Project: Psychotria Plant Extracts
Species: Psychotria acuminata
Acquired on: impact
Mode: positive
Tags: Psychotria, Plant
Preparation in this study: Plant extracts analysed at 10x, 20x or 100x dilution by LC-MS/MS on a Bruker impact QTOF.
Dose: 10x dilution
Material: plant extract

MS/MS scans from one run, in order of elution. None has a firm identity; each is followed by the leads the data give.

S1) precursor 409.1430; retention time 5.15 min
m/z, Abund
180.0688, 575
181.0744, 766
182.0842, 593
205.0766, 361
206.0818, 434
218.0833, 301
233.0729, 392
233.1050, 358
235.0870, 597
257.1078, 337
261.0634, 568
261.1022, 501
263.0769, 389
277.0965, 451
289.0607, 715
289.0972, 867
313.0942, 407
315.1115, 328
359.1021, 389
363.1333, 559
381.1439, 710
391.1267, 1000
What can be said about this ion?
Likely metal adduct ion. (p = 0.59)

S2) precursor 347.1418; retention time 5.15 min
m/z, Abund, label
165.0556, 70, C9H9O3+ (C12H10N2 lost)
182.0850, 132, 
206.0837, 89, C14H10N2+•
242.0940, 115, C15H14O3+•
243.0924, 71, C17H11N2+ (C4H8O3 lost)
245.1071, 349, C17H13N2+ (C4H6O3 lost)
256.1016, 97, 
257.1043, 106, C15H15NO3+•
259.1240, 146, 
269.1063, 477, C19H13N2+ (C2H6O3 lost)
270.1097, 120, 
271.1180, 106, 
273.0998, 153, 
283.1163, 71, 
285.1042, 77, 
287.1168, 223, 
288.1171, 72, 
297.1022, 154, C20H13N2O+ (CH6O2 lost)
315.1123, 231, C20H15N2O2+ (CH4O lost)
329.1273, 354, C21H17N2O2+ (H2O lost)
330.1335, 99, 
347.1385, 1000, C21H19N2O3+ precursor
Which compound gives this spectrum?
Ion C21H19N2O3+, likely [M+H]+ of C21H18N2O3; structure open. (p = 0.70)

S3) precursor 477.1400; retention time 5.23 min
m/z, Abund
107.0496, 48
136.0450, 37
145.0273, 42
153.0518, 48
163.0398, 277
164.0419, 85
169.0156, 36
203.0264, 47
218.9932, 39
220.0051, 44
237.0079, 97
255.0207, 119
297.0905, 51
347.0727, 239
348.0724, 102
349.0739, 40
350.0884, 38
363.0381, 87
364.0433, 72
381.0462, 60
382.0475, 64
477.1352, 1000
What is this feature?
Best ion formula, uncertain: C21H26NaO11+. Another ion of the same compound would help confirm this.

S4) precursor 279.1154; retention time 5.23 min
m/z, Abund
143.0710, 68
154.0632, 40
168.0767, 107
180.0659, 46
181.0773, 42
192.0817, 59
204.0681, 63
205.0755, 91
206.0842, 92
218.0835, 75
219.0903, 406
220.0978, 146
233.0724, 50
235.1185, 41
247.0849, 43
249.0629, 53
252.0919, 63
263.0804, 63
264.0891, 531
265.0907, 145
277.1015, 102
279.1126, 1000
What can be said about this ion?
Likely metal adduct ion. (p = 0.55)

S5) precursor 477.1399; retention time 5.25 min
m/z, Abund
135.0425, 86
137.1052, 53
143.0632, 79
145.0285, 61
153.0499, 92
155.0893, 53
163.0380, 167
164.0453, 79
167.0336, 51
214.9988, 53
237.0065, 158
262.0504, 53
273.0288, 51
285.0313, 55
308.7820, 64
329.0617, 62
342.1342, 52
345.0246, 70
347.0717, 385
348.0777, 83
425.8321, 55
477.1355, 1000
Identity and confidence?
Composition C21H26NaO11+; not identified further. Another ion of the same compound would help confirm this.

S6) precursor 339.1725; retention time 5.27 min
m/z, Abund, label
103.0525, 24, 
115.0531, 44, 
117.0697, 60, C9H9+
128.0514, 36, 
129.0611, 25, 
142.0663, 22, 
143.0728, 164, C10H9N+•
144.0806, 1000, 
145.0842, 144, 
166.0824, 33, 
307.1399, 37, 
Identity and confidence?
Ion C20H23N2O3+, likely [M+H]+ of C20H22N2O3; structure open. (p = 0.89).
Candidates for C20H22N2O3 [M+H]+, with the chance of each: COc1cc(CCC(=O)NCCc2c[nH]c3ccccc23)ccc1O (in silico), p=18% | not listed, p=82%

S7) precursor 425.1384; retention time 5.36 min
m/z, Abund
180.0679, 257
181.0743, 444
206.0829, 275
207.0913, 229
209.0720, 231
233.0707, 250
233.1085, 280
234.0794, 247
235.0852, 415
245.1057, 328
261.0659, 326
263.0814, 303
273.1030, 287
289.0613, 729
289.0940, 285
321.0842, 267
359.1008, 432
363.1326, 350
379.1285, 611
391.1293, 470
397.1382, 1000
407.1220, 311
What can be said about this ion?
Probably not a sample metabolite as such: calcium adduct ion, CaC18H29N2O5S+. (p = 0.62)

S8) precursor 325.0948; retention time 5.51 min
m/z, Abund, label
107.0500, 54, C7H7O+
117.0318, 308, 
130.0674, 70, 
135.0434, 303, C8H7O2+ (C7H10O6 lost)
143.0742, 53, 
144.0848, 52, 
145.0283, 289, C9H5O2+ (C6H12O6 lost)
146.0289, 54, 
156.0799, 47, 
163.0392, 1000, C9H7O3+ (C6H10O5 lost)
164.0410, 104, 
164.0703, 115, 
165.0731, 48, 
183.0788, 44, 
205.0848, 68, 
231.0906, 54, 
234.1139, 45, 
247.1240, 44, 
277.0931, 69, 
291.1136, 91, 
307.1443, 221, 
308.1465, 38, 
Annotation?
Best ion formula, uncertain: C15H17O8+. (p = 0.59)
